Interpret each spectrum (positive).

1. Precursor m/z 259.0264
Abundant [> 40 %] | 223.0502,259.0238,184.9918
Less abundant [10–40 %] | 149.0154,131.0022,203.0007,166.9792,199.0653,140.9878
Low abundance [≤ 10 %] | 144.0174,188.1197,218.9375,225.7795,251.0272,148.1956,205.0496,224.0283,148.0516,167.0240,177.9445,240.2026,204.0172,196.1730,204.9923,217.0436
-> Reads as metal adduct ion. Retention 364 s.

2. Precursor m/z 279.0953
Abundant [> 40 %] | 279.0942 [precursor],201.0456 [C12H10OP+ (C6H6 lost)]
Less abundant [10–40 %] | 219.0592
Low abundance [≤ 10 %] | 109.9699,173.0560,195.0141,202.0561 [C12H11OP+•],243.1142,205.9796,177.9963,251.0733,250.0129,167.0219,183.0323,188.9979,193.0384,145.0434,152.0582,171.0365,239.0412,277.1359,204.9971
-> [M+H]+ of C18H15OP; best candidate, uncertain: Triphenylphosphine oxide, O=P(c1ccccc1)(c1ccccc1)c1ccccc1. Likely class: Benzene and substituted derivatives. Retention 376 s.
Possible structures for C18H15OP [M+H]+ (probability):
  Triphenylphosphine oxide, O=P(c1ccccc1)(c1ccccc1)c1ccccc1: 66%
  other: 34%

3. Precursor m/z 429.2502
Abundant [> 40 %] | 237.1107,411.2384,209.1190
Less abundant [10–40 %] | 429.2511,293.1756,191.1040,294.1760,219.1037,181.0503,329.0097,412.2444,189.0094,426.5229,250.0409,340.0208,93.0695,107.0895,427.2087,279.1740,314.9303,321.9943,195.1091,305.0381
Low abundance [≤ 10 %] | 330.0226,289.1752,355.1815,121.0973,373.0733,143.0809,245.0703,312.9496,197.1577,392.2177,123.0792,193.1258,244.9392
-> Precursor loses H2O to 411.2384. Fragments with one fitting formula: 93.0695 C7H9+. Retention 376 s.

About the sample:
Source: Mus musculus
Mass spectrometer: Bruker impact HD (Q-TOF)
Preparation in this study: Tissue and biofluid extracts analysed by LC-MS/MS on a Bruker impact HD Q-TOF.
This injection: material: fetal liver; treatment: saline (vehicle control); time: embryonic day 17.5
Title: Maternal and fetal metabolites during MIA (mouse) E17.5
